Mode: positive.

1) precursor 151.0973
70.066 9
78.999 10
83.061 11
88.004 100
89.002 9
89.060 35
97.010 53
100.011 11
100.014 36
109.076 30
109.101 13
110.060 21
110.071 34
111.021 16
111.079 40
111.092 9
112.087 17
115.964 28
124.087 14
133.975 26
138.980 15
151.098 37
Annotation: Best ion formula, uncertain: C7H11N4+. A better scan would help confirm this. Much of the strong signal is not assigned to this ion. Retention 6.7 min.

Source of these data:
Organism or sample type: Mus musculus
Instrument: Q Exactive
This injection: treatment: mono-colonized with Prevotella buccae; material: feces
Title: Mono-Colonized GF Reporter Mice
Accession: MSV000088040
